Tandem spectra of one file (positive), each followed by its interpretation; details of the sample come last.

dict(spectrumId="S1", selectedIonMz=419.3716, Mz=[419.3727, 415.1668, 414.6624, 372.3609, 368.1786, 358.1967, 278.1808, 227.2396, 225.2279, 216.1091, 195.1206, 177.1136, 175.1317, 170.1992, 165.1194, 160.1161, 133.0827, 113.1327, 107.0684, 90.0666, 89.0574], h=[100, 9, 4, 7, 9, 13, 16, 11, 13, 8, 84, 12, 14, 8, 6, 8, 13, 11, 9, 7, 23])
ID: Tentative composition C24H51O5+. A better scan would help confirm this. Some main peaks are unassigned, so the spectrum may be mixed. It comes off at 484 s.

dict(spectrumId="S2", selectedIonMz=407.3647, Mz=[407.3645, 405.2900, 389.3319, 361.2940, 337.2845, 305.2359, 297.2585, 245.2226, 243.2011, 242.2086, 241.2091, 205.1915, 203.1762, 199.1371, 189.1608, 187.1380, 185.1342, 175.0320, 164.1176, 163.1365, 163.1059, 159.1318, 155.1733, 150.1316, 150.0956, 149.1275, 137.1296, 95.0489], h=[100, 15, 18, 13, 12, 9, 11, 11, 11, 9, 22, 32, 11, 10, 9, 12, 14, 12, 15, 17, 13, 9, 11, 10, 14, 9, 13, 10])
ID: Tentative composition C30H47+. A better scan would help confirm this. Some main peaks are unassigned, so the spectrum may be mixed. It comes off at 484 s.

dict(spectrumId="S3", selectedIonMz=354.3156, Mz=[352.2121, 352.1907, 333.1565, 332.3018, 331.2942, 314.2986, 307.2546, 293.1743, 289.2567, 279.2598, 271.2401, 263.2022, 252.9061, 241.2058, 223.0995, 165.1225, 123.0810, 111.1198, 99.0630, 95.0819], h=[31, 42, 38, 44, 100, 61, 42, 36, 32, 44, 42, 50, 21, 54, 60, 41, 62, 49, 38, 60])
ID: Small ions: 123.0810 C8H11O+. It comes off at 484 s.

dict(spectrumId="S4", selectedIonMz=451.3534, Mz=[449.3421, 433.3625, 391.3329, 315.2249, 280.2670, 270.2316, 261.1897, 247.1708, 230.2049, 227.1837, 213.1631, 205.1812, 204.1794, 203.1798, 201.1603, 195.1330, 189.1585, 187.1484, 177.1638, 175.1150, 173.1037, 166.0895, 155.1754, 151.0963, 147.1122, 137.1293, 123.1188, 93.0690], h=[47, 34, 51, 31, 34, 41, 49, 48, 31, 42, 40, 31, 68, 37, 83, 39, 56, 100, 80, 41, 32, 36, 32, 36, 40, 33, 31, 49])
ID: Tentative composition C31H47O2+. A better scan would help confirm this. It comes off at 485 s.

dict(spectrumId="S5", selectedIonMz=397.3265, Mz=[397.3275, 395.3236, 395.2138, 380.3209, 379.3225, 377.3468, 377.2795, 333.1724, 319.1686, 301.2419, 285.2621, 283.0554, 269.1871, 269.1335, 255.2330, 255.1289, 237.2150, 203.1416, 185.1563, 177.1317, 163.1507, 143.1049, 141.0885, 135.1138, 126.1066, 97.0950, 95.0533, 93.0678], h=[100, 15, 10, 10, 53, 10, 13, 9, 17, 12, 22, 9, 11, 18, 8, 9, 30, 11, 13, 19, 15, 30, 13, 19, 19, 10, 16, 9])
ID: Tentative composition C22H46NaO4+. Another ion of the same compound would help confirm this. Some main peaks are unassigned, so the spectrum may be mixed. It comes off at 486 s.

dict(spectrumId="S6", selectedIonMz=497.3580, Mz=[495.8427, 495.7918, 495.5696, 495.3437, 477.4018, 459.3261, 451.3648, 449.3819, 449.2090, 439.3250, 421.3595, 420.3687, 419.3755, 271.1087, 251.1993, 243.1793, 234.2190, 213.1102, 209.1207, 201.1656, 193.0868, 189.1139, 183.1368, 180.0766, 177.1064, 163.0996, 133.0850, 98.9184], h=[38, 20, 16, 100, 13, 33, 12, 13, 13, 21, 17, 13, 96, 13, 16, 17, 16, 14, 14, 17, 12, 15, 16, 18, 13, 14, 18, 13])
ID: Tentative composition C30H50NaO4+. A better scan would help confirm this. It comes off at 487 s.

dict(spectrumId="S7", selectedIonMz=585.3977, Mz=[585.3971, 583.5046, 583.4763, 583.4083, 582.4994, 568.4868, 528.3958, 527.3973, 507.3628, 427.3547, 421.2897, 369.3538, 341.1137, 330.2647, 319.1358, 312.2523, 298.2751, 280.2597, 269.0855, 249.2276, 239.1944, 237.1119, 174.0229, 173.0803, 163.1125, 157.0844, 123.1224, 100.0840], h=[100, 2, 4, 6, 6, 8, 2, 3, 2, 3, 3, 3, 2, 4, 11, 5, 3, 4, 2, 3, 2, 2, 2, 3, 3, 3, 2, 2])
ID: The ion is C30H58NaO9+. A better scan would help confirm this. It comes off at 488 s.

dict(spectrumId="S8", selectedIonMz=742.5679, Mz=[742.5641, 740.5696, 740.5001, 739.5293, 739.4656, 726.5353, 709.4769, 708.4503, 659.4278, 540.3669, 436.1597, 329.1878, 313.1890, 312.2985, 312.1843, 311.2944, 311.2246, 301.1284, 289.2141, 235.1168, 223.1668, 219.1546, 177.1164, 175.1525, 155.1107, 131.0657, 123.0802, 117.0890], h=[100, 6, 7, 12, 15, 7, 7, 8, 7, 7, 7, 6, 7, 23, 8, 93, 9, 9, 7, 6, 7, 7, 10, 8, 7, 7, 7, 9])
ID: Tentative composition C38H80NO12+. It comes off at 489 s.
Ranked candidates for C38H76O12 [M+NH4]+: CCCCCCCCCCCCCCCCCC(=O)OCCOCCOCCOCCOCCOCCOCCOCCOCCOCCO, p=14%; CCCCCCCCCCCC(=O)OCCOCCOCCOCCOCCOCCOCCOCCOCCOCCOCCCCCC, p=3%; not listed, p=83%
Peak formulas, by exact mass: m/z 742.5641 precursor; m/z 726.5353 C37H76NO12+; m/z 329.1878 C24H25O+; m/z 311.2944 C20H39O2+; m/z 301.1284 C14H21O7+; m/z 289.2141 C19H29O2+; m/z 235.1168 C10H19O6+; m/z 123.0802 C8H11O+

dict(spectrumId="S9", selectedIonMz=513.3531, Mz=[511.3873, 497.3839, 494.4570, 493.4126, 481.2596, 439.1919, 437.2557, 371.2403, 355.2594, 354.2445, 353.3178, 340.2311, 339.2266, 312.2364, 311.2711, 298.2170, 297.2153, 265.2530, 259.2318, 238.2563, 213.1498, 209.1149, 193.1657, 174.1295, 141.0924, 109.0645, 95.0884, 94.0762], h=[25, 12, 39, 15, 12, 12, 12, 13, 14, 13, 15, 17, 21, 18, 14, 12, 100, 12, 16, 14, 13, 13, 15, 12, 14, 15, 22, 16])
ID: Tentative composition C32H49O5+. A better scan would help confirm this. Some main peaks are unassigned, so the spectrum may be mixed. It comes off at 490 s.

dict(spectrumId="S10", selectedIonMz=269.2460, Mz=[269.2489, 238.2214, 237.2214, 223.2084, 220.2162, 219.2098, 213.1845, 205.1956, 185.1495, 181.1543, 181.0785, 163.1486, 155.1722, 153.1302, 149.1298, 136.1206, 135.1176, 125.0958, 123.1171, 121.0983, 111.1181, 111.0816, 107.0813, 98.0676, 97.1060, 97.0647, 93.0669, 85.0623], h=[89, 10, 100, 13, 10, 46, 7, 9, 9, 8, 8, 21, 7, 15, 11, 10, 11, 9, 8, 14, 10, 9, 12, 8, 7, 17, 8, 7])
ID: C17H33O2+; most likely C17H32O2 as [M+H]+. No structure assigned. A better scan would help confirm this. It comes off at 490 s.
Peak formulas, by exact mass: m/z 269.2489 precursor; m/z 237.2214 C16H29O+; m/z 219.2098 C16H27+; m/z 213.1845 C13H25O2+; m/z 205.1956 C15H25+; m/z 135.1176 C10H15+; m/z 125.0958 C8H13O+; m/z 123.1171 C9H15+; m/z 97.0647 C6H9O+

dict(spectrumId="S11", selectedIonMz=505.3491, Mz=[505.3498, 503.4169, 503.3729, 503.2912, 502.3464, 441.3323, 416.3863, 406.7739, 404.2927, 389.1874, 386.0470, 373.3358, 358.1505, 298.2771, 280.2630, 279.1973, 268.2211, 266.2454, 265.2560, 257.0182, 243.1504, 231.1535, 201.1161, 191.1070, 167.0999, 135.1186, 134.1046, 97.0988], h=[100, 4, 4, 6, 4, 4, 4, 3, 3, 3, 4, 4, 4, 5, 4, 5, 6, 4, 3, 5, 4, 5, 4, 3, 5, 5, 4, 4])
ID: Tentative composition C30H49O6+. A better scan would help confirm this. It comes off at 491 s.

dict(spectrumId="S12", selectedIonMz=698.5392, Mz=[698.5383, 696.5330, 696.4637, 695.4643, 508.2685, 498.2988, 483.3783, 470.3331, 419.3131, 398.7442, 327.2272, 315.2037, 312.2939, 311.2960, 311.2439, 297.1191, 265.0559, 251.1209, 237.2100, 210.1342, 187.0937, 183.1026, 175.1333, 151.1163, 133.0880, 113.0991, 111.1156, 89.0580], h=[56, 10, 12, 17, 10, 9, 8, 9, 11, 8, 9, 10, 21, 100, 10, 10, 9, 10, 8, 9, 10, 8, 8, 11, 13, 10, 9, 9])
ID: C36H76NO11+; most likely C36H72O11 as [M+NH4]+. No structure assigned. It comes off at 491 s.
Ranked candidates for C36H72O11 [M+NH4]+: CCCCCCCCCCCCCCCCCC(=O)OCCOCCOCCOCCOCCOCCOCCOCCOCCO, p=44%; not listed, p=56%
Peak formulas, by exact mass: m/z 698.5383 precursor; m/z 470.3331 C22H48NO9+; m/z 311.2960 C20H39O2+; m/z 297.1191 C11H21O9+; m/z 265.0559 C9H13O9+; m/z 210.1342 C8H20NO5+; m/z 183.1026 C10H15O3+; m/z 175.1333 C9H19O3+; m/z 111.1156 C8H15+

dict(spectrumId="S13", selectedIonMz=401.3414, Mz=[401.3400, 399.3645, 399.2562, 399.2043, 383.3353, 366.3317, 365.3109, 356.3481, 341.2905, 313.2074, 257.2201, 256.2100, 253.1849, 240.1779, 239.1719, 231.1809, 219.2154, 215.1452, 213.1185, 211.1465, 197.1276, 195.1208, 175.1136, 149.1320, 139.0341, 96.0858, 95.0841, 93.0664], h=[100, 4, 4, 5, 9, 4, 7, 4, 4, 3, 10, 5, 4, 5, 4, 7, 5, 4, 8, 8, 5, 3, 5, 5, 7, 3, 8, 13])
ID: Tentative composition C27H45O2+. It comes off at 492 s.

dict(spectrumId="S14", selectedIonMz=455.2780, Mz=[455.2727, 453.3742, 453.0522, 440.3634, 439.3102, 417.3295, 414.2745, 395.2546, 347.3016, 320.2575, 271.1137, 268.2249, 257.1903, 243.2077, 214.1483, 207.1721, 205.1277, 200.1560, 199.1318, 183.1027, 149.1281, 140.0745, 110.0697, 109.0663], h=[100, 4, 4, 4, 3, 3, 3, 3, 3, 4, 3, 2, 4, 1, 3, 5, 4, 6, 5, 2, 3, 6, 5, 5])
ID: Tentative composition C26H40NaO5+. Another ion of the same compound would help confirm this. It comes off at 492 s.

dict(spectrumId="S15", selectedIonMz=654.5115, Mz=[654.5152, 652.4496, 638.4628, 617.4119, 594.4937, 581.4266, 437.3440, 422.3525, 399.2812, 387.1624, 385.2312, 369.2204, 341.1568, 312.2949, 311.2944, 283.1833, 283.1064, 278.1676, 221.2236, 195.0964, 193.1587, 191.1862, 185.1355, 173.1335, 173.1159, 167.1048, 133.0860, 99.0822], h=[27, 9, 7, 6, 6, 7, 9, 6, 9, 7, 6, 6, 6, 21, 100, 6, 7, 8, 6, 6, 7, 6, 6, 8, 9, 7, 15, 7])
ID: C34H72NO10+; most likely C34H68O10 as [M+NH4]+. No structure assigned. It comes off at 492 s.
Ranked candidates for C34H68O10 [M+NH4]+: CCCCCCCCCCCCCCCCCC(=O)OCCOCCOCCOCCOCCOCCOCCOCCO, p=38%; not listed, p=62%
Peak formulas, by exact mass: m/z 654.5152 precursor; m/z 594.4937 C32H68NO8+; m/z 581.4266 C30H61O10+; m/z 437.3440 C23H49O7+; m/z 311.2944 C20H39O2+; m/z 193.1587 C13H21O+; m/z 173.1335 C13H17+; m/z 173.1159 C9H17O3+

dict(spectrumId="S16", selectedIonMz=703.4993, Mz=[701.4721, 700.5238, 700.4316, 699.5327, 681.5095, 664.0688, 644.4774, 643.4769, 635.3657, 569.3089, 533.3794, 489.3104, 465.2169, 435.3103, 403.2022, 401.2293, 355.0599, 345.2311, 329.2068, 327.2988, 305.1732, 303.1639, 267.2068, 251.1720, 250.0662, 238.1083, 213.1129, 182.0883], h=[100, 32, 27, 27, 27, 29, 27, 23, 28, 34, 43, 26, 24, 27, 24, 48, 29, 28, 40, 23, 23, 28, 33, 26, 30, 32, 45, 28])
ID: Tentative composition C36H72NaO11+. Another ion of the same compound would help confirm this. Some main peaks are unassigned, so the spectrum may be mixed. It comes off at 492 s.

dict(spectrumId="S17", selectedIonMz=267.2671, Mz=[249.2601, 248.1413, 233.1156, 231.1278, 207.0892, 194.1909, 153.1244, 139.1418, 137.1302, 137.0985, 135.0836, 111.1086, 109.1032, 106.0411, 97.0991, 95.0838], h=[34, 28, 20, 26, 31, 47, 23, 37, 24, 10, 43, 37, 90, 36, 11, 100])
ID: C18H35O+; most likely C18H34O as [M+H]+. No structure assigned. It comes off at 493 s.

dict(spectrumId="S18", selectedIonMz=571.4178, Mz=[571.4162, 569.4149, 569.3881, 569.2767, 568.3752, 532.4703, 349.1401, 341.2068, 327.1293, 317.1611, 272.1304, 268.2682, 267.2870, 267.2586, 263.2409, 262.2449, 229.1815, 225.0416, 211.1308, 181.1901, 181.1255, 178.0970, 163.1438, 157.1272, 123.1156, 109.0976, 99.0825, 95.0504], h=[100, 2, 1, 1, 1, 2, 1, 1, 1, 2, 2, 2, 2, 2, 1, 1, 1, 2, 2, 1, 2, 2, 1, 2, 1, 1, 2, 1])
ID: Tentative composition C30H60NaO8+. Another ion of the same compound would help confirm this. It comes off at 494 s.

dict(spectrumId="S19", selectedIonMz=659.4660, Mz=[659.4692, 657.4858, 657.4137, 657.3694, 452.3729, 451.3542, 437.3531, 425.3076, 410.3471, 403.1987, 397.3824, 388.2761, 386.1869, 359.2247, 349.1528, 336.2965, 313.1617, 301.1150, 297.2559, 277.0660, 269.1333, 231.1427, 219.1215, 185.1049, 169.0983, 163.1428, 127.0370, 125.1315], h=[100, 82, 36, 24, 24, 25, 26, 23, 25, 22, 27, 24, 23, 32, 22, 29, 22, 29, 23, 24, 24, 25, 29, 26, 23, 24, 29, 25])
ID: Tentative composition C34H68NaO10+. Another ion of the same compound would help confirm this. It comes off at 494 s.

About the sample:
Organism: Homo sapiens
Acquired on: maXis
Preparation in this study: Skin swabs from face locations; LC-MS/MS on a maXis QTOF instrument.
Time: day 1, 0 hours after first use
Material: facial skin swab
Treatment: Colgate facial cleanser
Data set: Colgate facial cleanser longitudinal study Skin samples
Keywords: Facial cleanser, skin, temporal
